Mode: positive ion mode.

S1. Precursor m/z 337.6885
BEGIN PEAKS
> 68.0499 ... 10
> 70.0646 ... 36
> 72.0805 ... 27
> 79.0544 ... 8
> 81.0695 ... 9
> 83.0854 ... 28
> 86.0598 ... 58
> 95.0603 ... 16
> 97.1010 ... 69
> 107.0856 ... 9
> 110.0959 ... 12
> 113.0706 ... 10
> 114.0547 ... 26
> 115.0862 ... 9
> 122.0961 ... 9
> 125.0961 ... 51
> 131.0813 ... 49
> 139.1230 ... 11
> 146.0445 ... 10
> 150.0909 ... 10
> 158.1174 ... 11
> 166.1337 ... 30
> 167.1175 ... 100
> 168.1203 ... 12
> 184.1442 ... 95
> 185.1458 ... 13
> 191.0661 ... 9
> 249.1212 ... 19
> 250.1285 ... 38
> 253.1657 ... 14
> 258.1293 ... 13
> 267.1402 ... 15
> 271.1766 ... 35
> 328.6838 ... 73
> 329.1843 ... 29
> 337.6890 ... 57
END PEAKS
Fragments with one fitting formula: 131.0813 C5H11N2O2+, 122.0961 C8H12N+, 115.0862 C5H11N2O+, 114.0547 C5H8NO2+, 113.0706 C5H9N2O+, 110.0959 C7H12N+, 107.0856 C8H11+, 97.1010 C7H13+, 95.0603 C5H7N2+, 86.0598 C4H8NO+, 83.0854 C6H11+, 81.0695 C6H9+, 79.0544 C6H7+, 72.0805 C4H10N+, 70.0646 C4H8N+, 68.0499 C4H6N+. Retention 119 s.

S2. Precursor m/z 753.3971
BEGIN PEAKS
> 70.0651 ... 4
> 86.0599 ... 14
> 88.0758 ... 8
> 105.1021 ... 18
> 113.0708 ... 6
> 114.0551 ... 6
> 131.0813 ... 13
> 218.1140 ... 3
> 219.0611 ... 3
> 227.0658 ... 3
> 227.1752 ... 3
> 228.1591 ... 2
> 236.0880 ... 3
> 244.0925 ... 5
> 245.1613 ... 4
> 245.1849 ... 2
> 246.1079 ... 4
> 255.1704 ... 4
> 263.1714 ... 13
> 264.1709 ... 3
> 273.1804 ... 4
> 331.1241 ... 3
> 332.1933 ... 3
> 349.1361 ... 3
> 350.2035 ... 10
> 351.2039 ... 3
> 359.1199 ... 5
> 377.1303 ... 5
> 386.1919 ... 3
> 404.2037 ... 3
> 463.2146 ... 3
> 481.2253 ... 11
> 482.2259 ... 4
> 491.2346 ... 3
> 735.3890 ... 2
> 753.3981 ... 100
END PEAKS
Mass differences fit H2O to 735.3890. Fragments with one fitting formula: 131.0813 C5H11N2O2+, 114.0551 C5H8NO2+, 113.0708 C5H9N2O+, 105.1021 C4H13N2O+, 88.0758 C4H10NO+, 86.0599 C4H8NO+, 70.0651 C4H8N+. Retention 143 s.

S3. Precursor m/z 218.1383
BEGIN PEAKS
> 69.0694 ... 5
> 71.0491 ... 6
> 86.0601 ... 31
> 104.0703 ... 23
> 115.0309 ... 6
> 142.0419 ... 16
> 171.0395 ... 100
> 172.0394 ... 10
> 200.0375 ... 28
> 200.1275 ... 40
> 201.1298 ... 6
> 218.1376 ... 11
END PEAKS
Ion formula probably C10H20NO4+. Retention 214 s.

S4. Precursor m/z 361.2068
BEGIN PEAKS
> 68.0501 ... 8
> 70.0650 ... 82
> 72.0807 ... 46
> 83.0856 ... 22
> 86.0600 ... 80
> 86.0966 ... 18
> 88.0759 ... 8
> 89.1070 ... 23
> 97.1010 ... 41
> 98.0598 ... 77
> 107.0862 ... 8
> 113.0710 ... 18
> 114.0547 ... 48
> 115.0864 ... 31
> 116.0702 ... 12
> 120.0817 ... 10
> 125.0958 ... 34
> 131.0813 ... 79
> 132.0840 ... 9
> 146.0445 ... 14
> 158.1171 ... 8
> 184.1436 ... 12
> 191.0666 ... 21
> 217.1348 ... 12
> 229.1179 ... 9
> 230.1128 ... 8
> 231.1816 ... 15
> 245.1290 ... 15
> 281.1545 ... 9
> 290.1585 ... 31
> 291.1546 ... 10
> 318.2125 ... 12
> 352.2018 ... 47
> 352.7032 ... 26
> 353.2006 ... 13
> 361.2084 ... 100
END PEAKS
Fragments with one fitting formula: 131.0813 C5H11N2O2+, 116.0702 C5H10NO2+, 115.0864 C5H11N2O+, 114.0547 C5H8NO2+, 113.0710 C5H9N2O+, 107.0862 C8H11+, 97.1010 C7H13+, 89.1070 C4H13N2+, 88.0759 C4H10NO+, 86.0966 C5H12N+, 86.0600 C4H8NO+, 83.0856 C6H11+, 72.0807 C4H10N+, 70.0650 C4H8N+, 68.0501 C4H6N+. Retention 119 s.

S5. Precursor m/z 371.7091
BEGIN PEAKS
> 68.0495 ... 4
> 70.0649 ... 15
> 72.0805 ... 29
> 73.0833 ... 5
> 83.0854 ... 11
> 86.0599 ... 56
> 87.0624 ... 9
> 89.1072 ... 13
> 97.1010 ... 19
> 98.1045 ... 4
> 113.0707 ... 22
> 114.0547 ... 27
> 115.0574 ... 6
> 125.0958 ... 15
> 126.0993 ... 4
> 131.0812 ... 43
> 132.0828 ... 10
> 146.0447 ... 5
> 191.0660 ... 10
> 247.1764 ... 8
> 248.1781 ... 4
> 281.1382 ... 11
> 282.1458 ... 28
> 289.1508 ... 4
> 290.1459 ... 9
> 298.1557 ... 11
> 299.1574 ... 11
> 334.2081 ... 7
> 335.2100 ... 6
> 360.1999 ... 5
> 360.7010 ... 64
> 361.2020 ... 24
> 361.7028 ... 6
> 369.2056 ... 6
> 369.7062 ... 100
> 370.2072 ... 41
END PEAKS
Fragments with one fitting formula: 131.0812 C5H11N2O2+, 114.0547 C5H8NO2+, 113.0707 C5H9N2O+, 97.1010 C7H13+, 89.1072 C4H13N2+, 86.0599 C4H8NO+, 83.0854 C6H11+, 72.0805 C4H10N+, 70.0649 C4H8N+. Retention 152 s.

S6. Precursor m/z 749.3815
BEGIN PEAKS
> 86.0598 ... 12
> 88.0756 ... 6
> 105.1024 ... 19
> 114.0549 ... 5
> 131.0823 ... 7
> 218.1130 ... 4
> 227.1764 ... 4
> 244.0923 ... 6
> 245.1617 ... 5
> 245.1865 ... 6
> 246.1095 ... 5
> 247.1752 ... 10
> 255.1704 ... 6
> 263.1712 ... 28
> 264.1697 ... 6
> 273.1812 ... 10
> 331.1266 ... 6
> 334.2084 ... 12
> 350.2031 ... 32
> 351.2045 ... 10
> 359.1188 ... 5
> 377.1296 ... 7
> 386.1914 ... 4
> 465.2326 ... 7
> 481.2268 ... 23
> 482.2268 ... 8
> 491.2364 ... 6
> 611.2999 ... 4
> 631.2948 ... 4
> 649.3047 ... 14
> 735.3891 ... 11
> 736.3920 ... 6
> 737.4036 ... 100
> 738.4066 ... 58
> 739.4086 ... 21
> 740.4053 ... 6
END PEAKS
Fragments with one fitting formula: 114.0549 C5H8NO2+, 105.1024 C4H13N2O+, 88.0756 C4H10NO+, 86.0598 C4H8NO+. Retention 138 s.

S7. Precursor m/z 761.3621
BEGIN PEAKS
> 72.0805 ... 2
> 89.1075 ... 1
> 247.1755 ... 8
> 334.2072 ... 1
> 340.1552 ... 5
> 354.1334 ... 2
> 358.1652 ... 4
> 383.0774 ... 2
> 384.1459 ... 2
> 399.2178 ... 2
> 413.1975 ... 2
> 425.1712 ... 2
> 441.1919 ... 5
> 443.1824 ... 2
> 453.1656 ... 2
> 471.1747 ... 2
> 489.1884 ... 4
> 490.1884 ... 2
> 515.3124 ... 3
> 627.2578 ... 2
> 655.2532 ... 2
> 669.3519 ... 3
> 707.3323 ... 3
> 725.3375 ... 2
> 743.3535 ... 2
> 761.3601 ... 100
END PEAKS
Mass differences fit H2O to 743.3535, 3 H2O to 707.3323. Fragments with one fitting formula: 89.1075 C4H13N2+, 72.0805 C4H10N+. Retention 166 s.

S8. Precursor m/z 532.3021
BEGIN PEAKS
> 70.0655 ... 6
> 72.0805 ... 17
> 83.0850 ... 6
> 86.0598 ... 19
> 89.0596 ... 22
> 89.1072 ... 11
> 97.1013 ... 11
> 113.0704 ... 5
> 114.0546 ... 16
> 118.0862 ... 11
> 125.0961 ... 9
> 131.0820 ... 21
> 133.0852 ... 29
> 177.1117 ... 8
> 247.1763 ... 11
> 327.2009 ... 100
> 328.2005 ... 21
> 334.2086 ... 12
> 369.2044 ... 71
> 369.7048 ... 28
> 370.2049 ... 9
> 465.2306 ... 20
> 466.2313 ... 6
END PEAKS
Ion formula probably C26H47NO8P+. This spectrum alone may not be enough to confirm it. Retention 206 s.
Assigned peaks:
- 177.1117 C8H17O4+
- 133.0852 C6H13O3+
- 125.0961 C8H13O+
- 118.0862 C5H12NO2+
- 114.0546 C5H8NO2+
- 97.1013 C7H13+
- 89.0596 C4H9O2+
- 86.0598 C4H8NO+
- 83.0850 C6H11+
- 72.0805 C4H10N+
- 70.0655 C4H8N+

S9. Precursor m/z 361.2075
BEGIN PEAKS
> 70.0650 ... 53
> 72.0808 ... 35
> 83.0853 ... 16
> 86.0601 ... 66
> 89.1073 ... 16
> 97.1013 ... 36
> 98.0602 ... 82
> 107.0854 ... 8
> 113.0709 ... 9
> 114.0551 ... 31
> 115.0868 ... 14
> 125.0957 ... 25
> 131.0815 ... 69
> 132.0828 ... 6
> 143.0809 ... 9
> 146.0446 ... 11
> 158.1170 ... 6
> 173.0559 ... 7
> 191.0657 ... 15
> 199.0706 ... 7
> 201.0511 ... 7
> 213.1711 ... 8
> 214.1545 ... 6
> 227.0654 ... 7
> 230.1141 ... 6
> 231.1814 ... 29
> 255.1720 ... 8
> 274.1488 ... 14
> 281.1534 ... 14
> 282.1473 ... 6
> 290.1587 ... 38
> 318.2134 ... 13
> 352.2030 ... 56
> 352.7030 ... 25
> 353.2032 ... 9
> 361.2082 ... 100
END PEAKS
Ion formula probably C15H29N4O6+. This spectrum alone may not be enough to confirm it. Retention 220 s.
Assigned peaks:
- 361.2082 C15H29N4O6+ precursor
- 290.1587 C13H24NO6+ (C2H5N3 lost)
- 231.1814 C10H23N4O2+
- 230.1141 C9H16N3O4+
- 214.1545 C10H20N3O2+
- 213.1711 C10H21N4O+
- 201.0511 C7H9N2O5+
- 199.0706 C8H11N2O4+
- 191.0657 C6H11N2O5+
- 173.0559 C6H9N2O4+
- 158.1170 C8H16NO2+
- 146.0446 C5H8NO4+
- 143.0809 C6H11N2O2+
- 131.0815 C5H11N2O2+
- 125.0957 C8H13O+
- 115.0868 C5H11N2O+
- 114.0551 C5H8NO2+
- 113.0709 C5H9N2O+
- 107.0854 C8H11+
- 98.0602 C5H8NO+
- 97.1013 C7H13+
- 89.1073 C4H13N2+
- 86.0601 C4H8NO+
- 83.0853 C6H11+
- 72.0808 C4H10N+
- 70.0650 C4H8N+
Chance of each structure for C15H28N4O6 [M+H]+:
- Ile-Gln-Thr, CCC(C)C(N)C(=O)NC(CCC(N)=O)C(=O)NC(C(=O)O)C(C)O: 17%
- Leu-Gln-Thr, CC(C)CC(N)C(=O)NC(CCC(N)=O)C(=O)NC(C(=O)O)C(C)O: 5%
- something else: 78%

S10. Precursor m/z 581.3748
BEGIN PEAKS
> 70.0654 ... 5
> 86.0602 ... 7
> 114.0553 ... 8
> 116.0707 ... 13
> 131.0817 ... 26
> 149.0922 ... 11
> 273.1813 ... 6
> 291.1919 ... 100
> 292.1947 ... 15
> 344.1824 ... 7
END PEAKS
Ion formula probably C26H53N4O10+. Retention 231 s.
Assigned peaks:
- 291.1919 C13H27N2O5+
- 273.1813 C13H25N2O4+
- 149.0922 C5H13N2O3+
- 131.0817 C5H11N2O2+
- 116.0707 C5H10NO2+
- 114.0553 C5H8NO2+
- 86.0602 C4H8NO+
- 70.0654 C4H8N+

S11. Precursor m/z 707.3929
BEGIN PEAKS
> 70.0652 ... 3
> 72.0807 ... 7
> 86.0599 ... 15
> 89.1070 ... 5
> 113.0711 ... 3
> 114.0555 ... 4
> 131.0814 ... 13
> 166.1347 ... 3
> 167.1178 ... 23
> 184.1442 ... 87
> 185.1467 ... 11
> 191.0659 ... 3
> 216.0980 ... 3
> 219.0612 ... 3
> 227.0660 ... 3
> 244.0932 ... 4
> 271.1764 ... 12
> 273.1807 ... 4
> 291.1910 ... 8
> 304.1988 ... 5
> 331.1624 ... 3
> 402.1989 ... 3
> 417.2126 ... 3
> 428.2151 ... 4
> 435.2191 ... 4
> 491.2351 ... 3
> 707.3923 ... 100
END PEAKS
Fragments with one fitting formula: 131.0814 C5H11N2O2+, 89.1070 C4H13N2+, 86.0599 C4H8NO+, 72.0807 C4H10N+. Retention 235 s.

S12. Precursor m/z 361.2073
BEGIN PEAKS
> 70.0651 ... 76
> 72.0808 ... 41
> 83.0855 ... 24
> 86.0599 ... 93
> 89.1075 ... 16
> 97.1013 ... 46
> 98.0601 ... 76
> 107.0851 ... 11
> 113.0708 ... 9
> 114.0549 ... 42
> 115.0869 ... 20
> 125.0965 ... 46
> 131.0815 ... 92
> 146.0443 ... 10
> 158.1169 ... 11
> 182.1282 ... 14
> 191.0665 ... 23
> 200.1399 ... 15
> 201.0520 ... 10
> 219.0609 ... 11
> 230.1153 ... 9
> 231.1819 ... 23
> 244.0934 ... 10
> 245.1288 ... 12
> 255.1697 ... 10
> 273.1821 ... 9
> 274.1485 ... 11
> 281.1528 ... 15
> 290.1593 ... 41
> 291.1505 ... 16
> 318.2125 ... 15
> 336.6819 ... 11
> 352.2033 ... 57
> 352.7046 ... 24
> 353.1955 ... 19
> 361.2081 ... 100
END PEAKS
Fragments with one fitting formula: 125.0965 C8H13O+, 115.0869 C5H11N2O+, 114.0549 C5H8NO2+, 113.0708 C5H9N2O+, 107.0851 C8H11+, 98.0601 C5H8NO+, 97.1013 C7H13+, 89.1075 C4H13N2+, 86.0599 C4H8NO+, 83.0855 C6H11+, 72.0808 C4H10N+, 70.0651 C4H8N+. Retention 147 s.

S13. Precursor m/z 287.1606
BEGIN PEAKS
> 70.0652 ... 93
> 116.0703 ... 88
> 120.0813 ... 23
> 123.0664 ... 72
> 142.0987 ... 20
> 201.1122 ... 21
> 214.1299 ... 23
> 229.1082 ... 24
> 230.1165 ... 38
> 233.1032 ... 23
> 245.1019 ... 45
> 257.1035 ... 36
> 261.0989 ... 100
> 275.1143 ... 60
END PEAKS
Fragments with one fitting formula: 120.0813 C8H10N+, 116.0703 C5H10NO2+, 70.0652 C4H8N+. Retention 118 s.

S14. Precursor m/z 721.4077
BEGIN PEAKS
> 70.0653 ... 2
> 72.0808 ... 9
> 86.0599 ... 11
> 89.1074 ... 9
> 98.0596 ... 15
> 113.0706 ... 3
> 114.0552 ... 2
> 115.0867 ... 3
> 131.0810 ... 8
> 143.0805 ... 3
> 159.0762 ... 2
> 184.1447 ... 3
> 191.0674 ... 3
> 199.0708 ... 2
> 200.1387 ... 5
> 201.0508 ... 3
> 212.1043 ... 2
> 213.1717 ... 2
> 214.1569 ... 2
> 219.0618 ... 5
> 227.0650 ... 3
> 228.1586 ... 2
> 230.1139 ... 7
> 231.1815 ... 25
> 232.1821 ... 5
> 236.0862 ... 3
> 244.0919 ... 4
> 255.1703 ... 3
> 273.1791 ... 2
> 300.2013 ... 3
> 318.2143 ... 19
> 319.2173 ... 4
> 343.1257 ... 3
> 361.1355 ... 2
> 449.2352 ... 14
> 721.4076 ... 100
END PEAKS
Fragments with one fitting formula: 159.0762 C6H11N2O3+, 143.0805 C6H11N2O2+, 131.0810 C5H11N2O2+, 115.0867 C5H11N2O+, 114.0552 C5H8NO2+, 113.0706 C5H9N2O+, 89.1074 C4H13N2+, 86.0599 C4H8NO+, 72.0808 C4H10N+, 70.0653 C4H8N+. Retention 203 s.

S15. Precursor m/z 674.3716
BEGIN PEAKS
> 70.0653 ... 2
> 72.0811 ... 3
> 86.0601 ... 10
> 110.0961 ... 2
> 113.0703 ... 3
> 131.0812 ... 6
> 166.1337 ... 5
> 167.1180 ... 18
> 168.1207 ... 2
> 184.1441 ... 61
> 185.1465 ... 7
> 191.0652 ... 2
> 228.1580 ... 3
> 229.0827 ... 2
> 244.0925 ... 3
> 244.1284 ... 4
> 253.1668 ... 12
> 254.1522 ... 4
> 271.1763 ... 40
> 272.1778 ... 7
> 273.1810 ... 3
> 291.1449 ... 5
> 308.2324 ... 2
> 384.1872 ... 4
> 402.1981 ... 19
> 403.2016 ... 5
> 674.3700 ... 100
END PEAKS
Fragments with one fitting formula: 167.1180 C9H15N2O+, 131.0812 C5H11N2O2+, 86.0601 C4H8NO+. Retention 118 s.

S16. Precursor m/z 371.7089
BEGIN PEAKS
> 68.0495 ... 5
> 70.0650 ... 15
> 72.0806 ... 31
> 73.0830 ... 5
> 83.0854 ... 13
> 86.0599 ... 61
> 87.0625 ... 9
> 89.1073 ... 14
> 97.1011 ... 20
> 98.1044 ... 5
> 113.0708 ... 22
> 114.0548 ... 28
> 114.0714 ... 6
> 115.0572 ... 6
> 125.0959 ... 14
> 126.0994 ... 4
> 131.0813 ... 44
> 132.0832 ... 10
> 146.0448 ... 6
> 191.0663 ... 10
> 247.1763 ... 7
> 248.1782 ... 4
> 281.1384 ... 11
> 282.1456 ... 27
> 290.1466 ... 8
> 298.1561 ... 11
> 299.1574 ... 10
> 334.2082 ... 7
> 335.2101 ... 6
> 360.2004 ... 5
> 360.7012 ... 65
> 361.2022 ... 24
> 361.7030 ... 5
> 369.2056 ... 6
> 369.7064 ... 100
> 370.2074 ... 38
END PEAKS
Fragments with one fitting formula: 131.0813 C5H11N2O2+, 114.0548 C5H8NO2+, 113.0708 C5H9N2O+, 97.1011 C7H13+, 89.1073 C4H13N2+, 86.0599 C4H8NO+, 83.0854 C6H11+, 72.0806 C4H10N+, 70.0650 C4H8N+, 68.0495 C4H6N+. Retention 189 s.

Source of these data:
Sample origin: Burkholderia cenocepacia
Acquired on: impact II
Preparation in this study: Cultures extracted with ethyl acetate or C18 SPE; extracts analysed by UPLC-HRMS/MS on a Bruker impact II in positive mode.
This injection: genotype: hmgA mutant (pyomelanin-producing); method: positive mode, impact II; extract: C18 SPE; strain: K56-2; medium: M9 minimal medium
Project: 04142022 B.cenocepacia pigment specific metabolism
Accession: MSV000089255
